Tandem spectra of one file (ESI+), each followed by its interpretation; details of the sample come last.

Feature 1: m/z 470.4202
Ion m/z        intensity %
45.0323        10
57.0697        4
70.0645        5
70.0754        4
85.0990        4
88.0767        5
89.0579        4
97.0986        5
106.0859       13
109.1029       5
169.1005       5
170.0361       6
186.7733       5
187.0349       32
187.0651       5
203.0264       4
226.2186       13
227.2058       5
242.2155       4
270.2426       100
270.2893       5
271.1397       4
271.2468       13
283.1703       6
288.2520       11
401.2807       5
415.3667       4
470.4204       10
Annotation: Ion formula C28H56NO4+; adduct and structure open. A better scan would help confirm this. Confidence 0.97. Eluted at 1572 s.
Fragment ions: 57.0697 C4H9+; 70.0645 C4H8N+; 106.0859 C4H12NO2+; 169.1005 C13H13+; 270.2426 C16H32NO2+; 288.2520 C16H34NO3+; 470.4204 precursor

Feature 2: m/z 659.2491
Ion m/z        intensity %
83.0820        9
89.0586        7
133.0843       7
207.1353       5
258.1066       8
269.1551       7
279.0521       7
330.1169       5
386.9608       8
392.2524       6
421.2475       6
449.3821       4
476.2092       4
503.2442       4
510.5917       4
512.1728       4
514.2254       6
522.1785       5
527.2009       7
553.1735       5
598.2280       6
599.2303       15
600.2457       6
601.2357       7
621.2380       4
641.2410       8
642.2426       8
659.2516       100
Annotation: Mass differences fit H2O to 641.2410, C2H4O2 to 599.2303. Eluted at 1473 s.

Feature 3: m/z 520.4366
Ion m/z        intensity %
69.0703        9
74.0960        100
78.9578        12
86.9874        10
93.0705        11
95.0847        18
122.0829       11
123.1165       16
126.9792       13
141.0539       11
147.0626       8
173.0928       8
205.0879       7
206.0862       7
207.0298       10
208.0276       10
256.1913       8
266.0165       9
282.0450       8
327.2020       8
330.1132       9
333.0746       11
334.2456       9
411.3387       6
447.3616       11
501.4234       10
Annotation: Ranked ion formulas (unconfirmed): C29H62NO4S+ (28% of fragment height). Low-mass fragments fit 141.0539 C7H9O3+, 123.1165 C9H15+, 74.0960 C4H12N+, 69.0703 C5H9+. Eluted at 1536 s.

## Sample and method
Instrument: Bruker Daltonics maXis series
Preparation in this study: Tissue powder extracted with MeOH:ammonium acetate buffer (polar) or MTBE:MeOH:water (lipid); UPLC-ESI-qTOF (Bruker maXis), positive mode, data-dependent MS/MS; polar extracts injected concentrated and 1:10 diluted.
Run details: run type: pooled QC; method: concentrated injection, positive mode
Study: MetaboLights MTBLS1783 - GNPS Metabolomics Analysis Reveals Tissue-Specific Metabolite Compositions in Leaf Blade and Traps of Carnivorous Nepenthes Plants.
